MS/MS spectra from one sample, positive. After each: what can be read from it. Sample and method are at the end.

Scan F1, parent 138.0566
78.036 : 149 C5H4N+ loss of C2H4O2, 79.043 : 74, 80.050 : 19 C5H6N+ loss of C2H2O2, 93.062 : 6, 94.065 : 10 C6H8N+ loss of CO2, 95.042 : 11, 96.046 : 198 C5H6NO+ loss of C2H2O, 106.030 : 6, 108.046 : 66 C6H6NO+ loss of CH2O, 109.055 : 7, 110.060 : 11 C6H8NO+ loss of CO, 111.033 : 17, 124.040 : 35 C6H6NO2+ loss of CH2, 138.056 : 999 precursor
ID: The ion is C7H8NO2+. This scan alone may not settle the call. tR 2.3 min.

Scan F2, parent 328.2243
84.043 : 139, 84.081 : 559 C5H10N+, 86.098 : 999 C5H12N+, 98.061 : 284 C5H8NO+, 108.068 : 136, 110.073 : 146 C5H8N3+, 120.082 : 171 C8H10N+, 129.103 : 133 C6H13N2O+, 132.084 : 114, 134.049 : 771, 213.122 : 190, 215.143 : 547, 229.155 : 401 C11H21N2O3+ loss of C5H9NO, 247.125 : 203
ID: Best ion formula, uncertain: C16H30N3O4+. This scan alone may not settle the call. tR 2.3 min.

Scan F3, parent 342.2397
86.006 : 72, 86.099 : 471 C5H12N+, 87.105 : 52, 93.053 : 51, 98.062 : 127 C5H8NO+, 112.024 : 50, 120.083 : 83 C8H10N+, 122.064 : 52, 129.107 : 62, 160.093 : 48, 183.153 : 140, 211.146 : 93 C11H19N2O2+, 229.156 : 999 C11H21N2O3+, 230.159 : 67
ID: [M+H]+ of C17H31N3O4; a weak lead is diprotin A, CCC(C)C(N)C(=O)N1CCCC1C(=O)NC(C(=O)O)C(C)CC or something close to it. tR 2.4 min.
Candidates for C17H31N3O4 [M+H]+, with the chance of each: diprotin A, CCC(C)C(N)C(=O)N1CCCC1C(=O)NC(C(=O)O)C(C)CC 0.44 | Leu-Pro-Ile, CCC(C)C(NC(=O)C1CCCN1C(=O)C(N)CC(C)C)C(=O)O 0.06 | Ile-Pro-Leu, CCC(C)C(N)C(=O)N1CCCC1C(=O)NC(CC(C)C)C(=O)O 0.06 | not listed 0.44

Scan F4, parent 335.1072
81.045 : 240 C4H5N2+, 91.057 : 999 C4H11S+, 92.057 : 111, 99.027 : 106 C5H7S+, 109.103 : 104 C8H13+, 114.039 : 175 C5H8NS+, 128.055 : 182 C6H10NS+, 159.095 : 306, 160.090 : 123, 171.090 : 119, 174.057 : 236, 190.054 : 189 C7H12NO3S+, 289.102 : 522 C15H17N2O2S+ loss of CH2O2, 335.108 : 520 precursor
ID: [M+H]+ of C16H18N2O4S; a weak lead is Penicillin G, CC1(C)SC2C(NC(=O)Cc3ccccc3)C(=O)N2C1C(=O)O or something close to it. tR 2.4 min.
Candidates for C16H18N2O4S [M+H]+, with the chance of each: Penicillin G, CC1(C)SC2C(NC(=O)Cc3ccccc3)C(=O)N2C1C(=O)O 0.56 | benzylpenillic acid, CC1(C)SC2C(C(=O)O)N=C(Cc3ccccc3)N2C1C(=O)O 0.24 | not listed 0.20

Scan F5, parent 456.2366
84.084 : 371, 86.098 : 816 C5H12N+, 91.055 : 128 C7H7+, 98.986 : 174 H4O4P+, 104.051 : 102 C7H6N+, 104.109 : 241 C5H14NO+, 110.071 : 104, 119.088 : 134 C9H11+, 125.002 : 662 C2H6O4P+, 129.106 : 243, 184.077 : 999 C12H10NO+, 217.145 : 93 C11H21O4+, 361.754 : 99, 456.231 : 196
ID: Best ion formula, uncertain: C19H39NO9P+. This scan alone may not settle the call. tR 2.5 min.

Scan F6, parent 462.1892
76.023 : 727 C2H6NS+, 76.044 : 295, 84.046 : 971 C4H6NO+, 84.084 : 543, 85.039 : 566 C3H5N2O+, 86.099 : 331, 95.088 : 677 C7H11+, 109.105 : 350, 113.037 : 350 C4H5N2O2+, 128.070 : 350 C6H10NO2+, 129.103 : 502 C6H13N2O+, 130.050 : 759 C5H8NO3+, 131.051 : 617, 177.035 : 999
ID: Best ion formula, uncertain: C19H32N3O8S+. This scan alone may not settle the call. tR 2.5 min.

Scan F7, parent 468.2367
86.097 : 515 C5H12N+, 87.095 : 93, 98.991 : 106, 105.110 : 88, 125.001 : 273 C2H6O4P+, 129.101 : 93, 184.074 : 999 C5H15NO4P+, 186.134 : 81, 246.133 : 95 C11H20NO5+, 249.069 : 124, 308.006 : 95, 368.677 : 79, 395.195 : 86, 468.238 : 167 precursor
ID: Tentatively the lipid LPC 12:2;O2 (C20H38NO9P, [M+H]+). This scan alone may not settle the call. tR 2.5 min.

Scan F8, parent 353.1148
82.067 : 79 C5H8N+, 87.027 : 246 C4H7S+, 91.056 : 999 C7H7+, 100.040 : 74 C4H6NO2+, 102.041 : 68, 114.038 : 168 C5H8NS+, 128.052 : 409 C6H10NS+, 141.071 : 168 C11H9+, 160.044 : 125 C6H10NO2S+, 174.059 : 317 C7H12NO2S+, 229.104 : 66, 245.098 : 72 C10H17N2O3S+, 273.090 : 109, 309.129 : 102 C15H21N2O3S+ loss of CO2
ID: C16H21N2O5S+; most likely C16H20N2O5S as [M+H]+. No structure assigned. tR 2.5 min.
Candidates for C16H20N2O5S [M+H]+, with the chance of each: Benzylpenicilloic acid, CC1(C)SC(C(NC(=O)Cc2ccccc2)C(=O)O)NC1C(=O)O 0.39 | CC1(C)C(C(=O)O)N2C(=O)C(NC(=O)Cc3ccccc3)C2[SH]1O 0.11 | CC1(C)SCC(NC(=O)OCc2ccccc2)C(=O)NC1C(=O)O 0.07 | not listed 0.43

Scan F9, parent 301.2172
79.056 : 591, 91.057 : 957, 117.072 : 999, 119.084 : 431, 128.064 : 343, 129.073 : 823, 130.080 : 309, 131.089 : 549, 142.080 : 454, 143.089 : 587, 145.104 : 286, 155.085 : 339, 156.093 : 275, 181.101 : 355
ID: The ion is C20H29O2+. Much of the strong signal is not assigned to this ion. tR 2.8 min.

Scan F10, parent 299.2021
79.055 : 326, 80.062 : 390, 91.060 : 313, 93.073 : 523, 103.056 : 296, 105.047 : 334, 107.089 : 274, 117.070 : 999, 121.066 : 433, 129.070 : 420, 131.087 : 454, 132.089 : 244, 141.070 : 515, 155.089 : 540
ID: Best ion formula, uncertain: C20H27O2+. tR 2.8 min.

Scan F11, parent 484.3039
83.086 : 73 C6H11+, 86.098 : 588 C5H12N+, 87.100 : 41, 95.087 : 39, 98.986 : 89 H4O4P+, 104.108 : 244 C5H14NO+, 105.109 : 37, 125.001 : 404 C2H6O4P+, 129.059 : 52, 184.074 : 999 C5H15NO4P+, 185.079 : 47, 258.110 : 44 C8H21NO6P+, 466.289 : 78, 484.305 : 123 precursor
ID: C22H47NO8P+; most likely C22H46NO8P as [M+H]+. No structure assigned. Class: Glycerophospholipids. tR 2.8 min.

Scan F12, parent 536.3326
81.071 : 36, 86.098 : 516 C5H12N+, 87.101 : 48, 98.985 : 102 H4O4P+, 104.108 : 316 C5H14NO+, 105.111 : 31, 125.001 : 451 C2H6O4P+, 184.074 : 999 C5H15NO4P+, 185.075 : 52, 518.325 : 78 C26H49NO7P+ loss of H2O, 519.327 : 22
ID: C26H51NO8P+; most likely C26H50NO8P as [M+H]+. No structure assigned. Class: Glycerophospholipids. tR 2.9 min.

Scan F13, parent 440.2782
81.073 : 45, 86.098 : 566 C5H12N+, 87.101 : 54, 98.986 : 108 H4O4P+, 104.108 : 357 C5H14NO+, 125.001 : 580 C2H6O4P+, 126.003 : 59, 143.013 : 53, 184.075 : 999, 185.078 : 75, 257.215 : 62, 258.111 : 57 C8H21NO6P+, 259.116 : 36, 440.279 : 329 precursor
ID: Tentatively the lipid LPC 12:0 (C20H42NO7P, [M+H]+). This scan alone may not settle the call. tR 2.9 min.

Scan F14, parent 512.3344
81.072 : 21, 83.088 : 27, 86.098 : 504 C5H12N+, 87.103 : 26, 95.086 : 24, 98.985 : 67 H4O4P+, 104.108 : 408 C5H14NO+, 121.104 : 21, 125.001 : 497 C2H6O4P+, 143.012 : 27, 184.074 : 999 C5H15NO4P+, 185.078 : 29, 258.111 : 30, 512.341 : 63 precursor
ID: Best ion formula, uncertain: C24H51NO8P+. The call may need more than this one scan. tR 2.9 min.

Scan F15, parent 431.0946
152.064 : 48, 180.058 : 75, 181.066 : 366 C13H9O+, 202.078 : 38, 227.084 : 38, 245.096 : 62 C18H13O+, 255.081 : 132 C19H11O+, 256.089 : 66, 257.097 : 461 C19H13O+, 258.102 : 69, 273.092 : 999 C19H13O2+, 274.099 : 418, 275.104 : 66, 431.095 : 139 precursor
ID: [M+H]+ of C25H18O5S; best candidate, uncertain: O=C1C=CC(=C(c2ccc(O)cc2)c2ccccc2S(=O)(=O)Oc2ccccc2)C=C1. tR 3.0 min.
Candidates for C25H18O5S [M+H]+, with the chance of each: O=C1C=CC(=C(c2ccc(O)cc2)c2ccccc2S(=O)(=O)Oc2ccccc2)C=C1 0.66 | not listed 0.34

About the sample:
Sample origin: Mus musculus
Acquired on: maXis
Dataset: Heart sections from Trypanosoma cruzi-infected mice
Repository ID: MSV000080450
